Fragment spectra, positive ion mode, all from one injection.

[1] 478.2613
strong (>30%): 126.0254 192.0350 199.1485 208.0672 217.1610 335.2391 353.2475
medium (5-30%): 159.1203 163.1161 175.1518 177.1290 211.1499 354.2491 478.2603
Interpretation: C26H40NO5S+; most likely C26H39NO5S as [M+H]+. No structure assigned. Likely class: Steroids and steroid derivatives. (p = 0.89). Retention time: 292 s.
Peaks:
- 159.1203 = C9H19S+
- 163.1161 = C8H19OS+
- 175.1518 = C10H23S+
- 177.1290 = C12H17O+
- 199.1485 = C15H19+
- 211.1499 = C16H19+
- 353.2475 = C24H33O2+
- 478.2603 = C26H40NO5S+ (precursor)
Candidates, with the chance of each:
- CC(CCC(=O)NCCS(=O)(=O)O)C1CCC2C3C=CC4=CC(=O)CCC4(C)C3CCC12C as [M+H]+ (in silico), p=0.17
- CC(CCC(=O)NCCS(=O)(=O)O)C1CCC2C3C(O)CC4=CC(=O)CCC4(C)C3CCC12C as [M+H-H2O]+, p=0.06
- other, p=0.77

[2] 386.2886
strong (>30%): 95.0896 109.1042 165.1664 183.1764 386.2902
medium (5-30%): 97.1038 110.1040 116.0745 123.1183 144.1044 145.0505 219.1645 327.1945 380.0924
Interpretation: Best ion formula, uncertain: C21H40NO5+. A better scan would help confirm this. Much of the strong signal is not assigned to this ion. Retention time: 292 s.

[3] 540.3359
strong (>30%): 184.0755 255.2104 379.2980 504.3182
medium (5-30%): 126.0237 145.1027 148.0083 159.1192 199.1473 227.1811 253.1947 256.2144 309.2556 327.2689
Interpretation: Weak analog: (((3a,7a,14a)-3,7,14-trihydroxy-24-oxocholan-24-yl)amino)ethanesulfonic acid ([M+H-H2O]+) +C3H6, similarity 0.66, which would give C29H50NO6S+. Neutral losses: 2 H2O to 504.3182. By mass alone: 145.1027 C11H13+. Retention time: 293 s.

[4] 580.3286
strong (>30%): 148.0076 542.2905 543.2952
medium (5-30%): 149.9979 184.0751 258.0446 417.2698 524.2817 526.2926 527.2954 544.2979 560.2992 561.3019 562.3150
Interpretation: [M+Na]+ of C29H51NO7S; a weak lead is CC(CCCC(C)C1CCC2C3C(O)CC4CC(O)CCC4(C)C3CC(O)C12C)C(=O)NCCS(=O)(=O)O or something close to it. Retention time: 296 s.

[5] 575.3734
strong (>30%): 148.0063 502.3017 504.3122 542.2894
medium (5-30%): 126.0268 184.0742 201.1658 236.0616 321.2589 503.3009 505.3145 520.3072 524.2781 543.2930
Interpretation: Best ion formula, uncertain: C29H55N2O7S+. Likely class: Steroids and steroid derivatives. A better scan would help confirm this. (p = 0.88). Retention time: 296 s.
Peaks:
- 148.0063 = C4H6NO3S+
- 201.1658 = C15H21+
- 321.2589 = C16H37N2O2S+
- 503.3009 = C26H47O7S+

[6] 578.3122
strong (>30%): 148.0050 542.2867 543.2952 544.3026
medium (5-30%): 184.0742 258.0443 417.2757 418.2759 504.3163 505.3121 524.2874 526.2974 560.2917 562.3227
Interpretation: C29H49NNaO7S+; most likely C29H49NO7S as [M+Na]+. No structure assigned. Retention time: 297 s.

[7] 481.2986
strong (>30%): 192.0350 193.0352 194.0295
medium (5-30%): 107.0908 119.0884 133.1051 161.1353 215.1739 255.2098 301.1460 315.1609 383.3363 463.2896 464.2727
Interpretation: Ion formula C27H45O5S+; adduct and structure open. A better scan would help confirm this. Much of the strong signal is not assigned to this ion. Retention time: 307 s.

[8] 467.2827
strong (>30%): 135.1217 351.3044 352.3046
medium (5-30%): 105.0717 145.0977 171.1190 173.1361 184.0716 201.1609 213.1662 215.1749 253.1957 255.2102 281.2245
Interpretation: Ion formula C26H43O5S+; adduct and structure open. A better scan would help confirm this. Much of the strong signal is not assigned to this ion. Retention time: 307 s.

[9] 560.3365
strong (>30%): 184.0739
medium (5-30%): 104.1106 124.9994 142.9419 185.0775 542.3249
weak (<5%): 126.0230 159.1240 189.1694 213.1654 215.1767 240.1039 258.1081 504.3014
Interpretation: C28H51NO8P+; most likely C28H50NO8P as [M+H]+. No structure assigned. Likely class: Glycerophospholipids. (p = 0.93). Retention time: 311 s.
Peaks:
- 124.9994 = C2H6O4P+
- 184.0739 = C5H15NO4P+
- 542.3249 = C28H49NO7P+

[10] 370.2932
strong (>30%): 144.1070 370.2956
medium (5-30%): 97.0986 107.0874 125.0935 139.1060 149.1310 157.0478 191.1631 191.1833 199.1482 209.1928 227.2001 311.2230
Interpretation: Best ion formula, uncertain: C21H40NO4+. Retention time: 311 s.

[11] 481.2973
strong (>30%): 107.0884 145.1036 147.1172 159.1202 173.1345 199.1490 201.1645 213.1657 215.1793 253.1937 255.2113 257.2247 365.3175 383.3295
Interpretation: C27H45O5S+; most likely C27H48O7S as [M+H-2H2O]+. No structure assigned. Likely class: Steroids and steroid derivatives. (p = 0.80). Retention time: 316 s.
Peaks:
- 145.1036 = C8H17S+
- 147.1172 = C11H15+
- 159.1202 = C9H19S+
- 199.1490 = C15H19+
- 201.1645 = C15H21+
- 213.1657 = C16H21+
- 215.1793 = C16H23+
- 253.1937 = C19H25+
- 255.2113 = C19H27+
- 383.3295 = C27H43O+

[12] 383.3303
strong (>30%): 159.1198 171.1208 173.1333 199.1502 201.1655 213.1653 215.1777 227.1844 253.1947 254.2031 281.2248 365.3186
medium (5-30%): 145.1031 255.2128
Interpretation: Ion formula C27H43O+; adduct and structure open. May be an in-source fragment. Retention time: 316 s.

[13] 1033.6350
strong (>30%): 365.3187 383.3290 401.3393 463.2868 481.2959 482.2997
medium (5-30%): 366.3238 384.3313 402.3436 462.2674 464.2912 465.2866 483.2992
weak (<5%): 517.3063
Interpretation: Best ion formula, uncertain: C54H97O14S2+. (p = 0.57). Retention time: 322 s.
Peaks:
- 365.3187 = C27H41+
- 383.3290 = C27H43O+
- 401.3393 = C27H45O2+

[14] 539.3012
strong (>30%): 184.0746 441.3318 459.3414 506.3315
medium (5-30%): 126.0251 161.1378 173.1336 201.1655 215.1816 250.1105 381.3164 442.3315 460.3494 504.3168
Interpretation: By mass alone: 173.1336 C13H17+. Retention time: 327 s.

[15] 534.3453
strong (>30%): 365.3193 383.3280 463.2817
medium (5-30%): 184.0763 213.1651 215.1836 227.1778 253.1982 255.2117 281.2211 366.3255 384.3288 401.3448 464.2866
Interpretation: Best ion formula, uncertain: C27H52NO7S+. Retention time: 328 s.

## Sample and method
Source given for the study: animalia
Mass spectrometer: maXis
Preparation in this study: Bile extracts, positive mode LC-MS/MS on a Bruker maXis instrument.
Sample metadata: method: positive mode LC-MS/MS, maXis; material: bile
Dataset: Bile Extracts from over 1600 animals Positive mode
